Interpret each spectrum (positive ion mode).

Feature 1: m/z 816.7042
799.643 (999), 575.501 (661, C37H67O4+), 523.493 (496), 543.434 (379), 521.485 (276), 495.443 (274, C34H57NO+•), 571.468 (235, C37H63O4+), 549.521 (176, C36H69O3+), 519.467 (149), 577.537 (147), 573.507 (146, C34H69O6+), 781.668 (134, C51H89O5+), 545.468 (100), 601.496 (95), 547.477 (83), 517.430 (80), 599.494 (52), 313.299 (47), 603.555 (42, C36H75O6+), 285.254 (37), 800.254 (30)
Interpretation: The ion is C51H94NO6+. Class: Glycerolipids. Elutes at 26.2 min.

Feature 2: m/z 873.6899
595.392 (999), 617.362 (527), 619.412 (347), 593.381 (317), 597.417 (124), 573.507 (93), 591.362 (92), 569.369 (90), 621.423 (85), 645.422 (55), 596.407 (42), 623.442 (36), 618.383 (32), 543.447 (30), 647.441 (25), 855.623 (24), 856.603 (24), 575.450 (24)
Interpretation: The ion is C55H94NaO6+. A better scan would help confirm this. Elutes at 26.3 min.

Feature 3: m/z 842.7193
825.675 (999), 521.479 (926), 549.487 (314, C35H65O4+), 575.508 (215), 569.440 (202, C36H59NO4+•), 597.487 (140, C39H65O4+), 571.472 (130, C37H63O4+), 547.503 (117), 543.457 (81), 807.686 (81, C53H91O5+), 601.521 (76), 545.463 (75), 599.513 (70), 287.254 (63), 573.578 (50), 625.507 (49), 313.288 (36), 603.618 (30), 495.445 (30), 259.230 (28), 269.220 (27), 311.275 (23)
Interpretation: Ion formula probably C53H96NO6+. Class: Glycerolipids. Elutes at 26.3 min.

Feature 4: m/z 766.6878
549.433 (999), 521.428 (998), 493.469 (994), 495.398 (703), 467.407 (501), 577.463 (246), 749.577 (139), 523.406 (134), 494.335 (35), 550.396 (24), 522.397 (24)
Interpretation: Ion formula probably C47H92NO6+. Much of the strong signal is not assigned to this ion. Elutes at 26.3 min.

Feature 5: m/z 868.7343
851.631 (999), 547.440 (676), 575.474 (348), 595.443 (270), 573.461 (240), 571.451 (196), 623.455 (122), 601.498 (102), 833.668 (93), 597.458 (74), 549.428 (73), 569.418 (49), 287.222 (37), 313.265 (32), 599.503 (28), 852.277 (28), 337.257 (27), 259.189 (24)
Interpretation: Ion formula probably C55H98NO6+. Much of the strong signal is not assigned to this ion. Elutes at 26.4 min.

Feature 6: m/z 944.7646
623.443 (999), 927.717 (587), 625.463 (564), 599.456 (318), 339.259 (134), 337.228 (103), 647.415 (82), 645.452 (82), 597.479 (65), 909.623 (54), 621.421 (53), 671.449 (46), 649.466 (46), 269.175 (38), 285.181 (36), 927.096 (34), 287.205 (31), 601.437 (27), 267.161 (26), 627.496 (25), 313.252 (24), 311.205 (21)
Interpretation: Ion formula probably C61H102NO6+. Much of the strong signal is not assigned to this ion. Elutes at 26.4 min.

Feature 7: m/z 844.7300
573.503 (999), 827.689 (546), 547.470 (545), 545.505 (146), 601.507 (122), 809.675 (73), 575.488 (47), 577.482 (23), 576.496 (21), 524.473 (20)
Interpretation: Ion formula probably C53H98NO6+. A better scan would help confirm this. Much of the strong signal is not assigned to this ion. Elutes at 26.4 min.

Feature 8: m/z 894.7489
877.735 (999), 573.495 (921), 575.483 (506, C40H63O2+), 597.494 (191), 623.487 (190, C40H65NO4+•), 599.494 (157), 621.466 (106), 595.485 (98), 601.515 (84, C39H69O4+), 859.717 (72, C57H95O5+), 287.242 (43), 547.466 (37), 311.273 (30), 337.296 (30), 285.255 (25), 571.540 (25), 339.291 (25), 269.271 (22)
Interpretation: The ion is C57H100NO6+. Class: Glycerolipids. Elutes at 26.5 min.

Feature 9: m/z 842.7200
523.472 (999, C33H63O4+), 825.664 (818), 575.511 (701), 569.428 (297), 577.502 (257, C36H67NO4+•), 521.467 (205), 597.457 (162), 603.505 (124), 285.222 (86), 807.678 (84), 495.438 (80, C31H59O4+), 545.451 (77), 543.423 (55), 313.278 (54), 573.468 (46), 599.424 (44), 267.231 (43, C17H31O2+), 547.452 (41), 571.482 (41), 549.600 (41), 601.537 (28)
Interpretation: Ion formula probably C53H96NO6+. Class: Glycerolipids. Elutes at 26.5 min.

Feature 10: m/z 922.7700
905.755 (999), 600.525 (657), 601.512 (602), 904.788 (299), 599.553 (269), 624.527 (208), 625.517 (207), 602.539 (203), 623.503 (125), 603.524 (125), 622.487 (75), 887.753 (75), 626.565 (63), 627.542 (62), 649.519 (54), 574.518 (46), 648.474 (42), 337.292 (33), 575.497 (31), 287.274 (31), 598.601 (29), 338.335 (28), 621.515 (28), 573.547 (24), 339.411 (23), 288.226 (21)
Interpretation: Ion formula probably C59H102NO6+. The selected precursor is its M+2 isotope peak. Elutes at 26.5 min.

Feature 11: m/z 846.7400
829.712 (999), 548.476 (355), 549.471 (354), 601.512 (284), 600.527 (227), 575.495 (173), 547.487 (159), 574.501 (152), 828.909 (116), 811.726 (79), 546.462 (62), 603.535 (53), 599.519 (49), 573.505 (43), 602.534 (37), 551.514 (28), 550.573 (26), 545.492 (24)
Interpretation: Ion formula probably C53H98NO6+. The selected precursor is its M+2 isotope peak. Elutes at 26.5 min.

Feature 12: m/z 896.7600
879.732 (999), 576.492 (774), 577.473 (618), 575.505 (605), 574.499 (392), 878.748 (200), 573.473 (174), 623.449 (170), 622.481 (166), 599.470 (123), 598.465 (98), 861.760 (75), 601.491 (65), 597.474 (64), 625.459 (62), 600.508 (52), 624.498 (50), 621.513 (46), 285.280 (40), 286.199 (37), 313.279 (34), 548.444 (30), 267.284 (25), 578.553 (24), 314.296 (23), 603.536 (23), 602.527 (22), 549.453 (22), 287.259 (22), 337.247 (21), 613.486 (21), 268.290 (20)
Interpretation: Ion formula probably C57H102NO6+. A better scan would help confirm this. Elutes at 26.5 min.

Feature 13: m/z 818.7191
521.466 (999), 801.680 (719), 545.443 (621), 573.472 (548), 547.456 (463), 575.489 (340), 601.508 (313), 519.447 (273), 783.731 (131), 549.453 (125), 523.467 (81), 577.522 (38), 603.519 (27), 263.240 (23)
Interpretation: The ion is C51H96NO6+. Elutes at 26.5 min.

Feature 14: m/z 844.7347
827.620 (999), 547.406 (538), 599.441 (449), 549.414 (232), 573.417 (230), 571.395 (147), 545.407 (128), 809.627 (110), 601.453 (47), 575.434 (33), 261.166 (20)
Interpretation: Ion formula probably C53H98NO6+. Much of the strong signal is not assigned to this ion. Elutes at 26.6 min.

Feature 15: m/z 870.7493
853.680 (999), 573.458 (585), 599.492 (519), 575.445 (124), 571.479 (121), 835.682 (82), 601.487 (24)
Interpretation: Ion formula probably C55H100NO6+. Much of the strong signal is not assigned to this ion. Elutes at 26.6 min.

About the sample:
Species: Homo sapiens
Instrument: LTQ Velos ETD
Preparation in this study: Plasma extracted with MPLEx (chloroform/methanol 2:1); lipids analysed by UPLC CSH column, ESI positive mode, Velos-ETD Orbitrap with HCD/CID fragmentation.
This injection: method: LC-MS/MS lipidomics, positive mode; material: blood plasma; clinical group: undiagnosed disease network participant (proband or relative)
Study: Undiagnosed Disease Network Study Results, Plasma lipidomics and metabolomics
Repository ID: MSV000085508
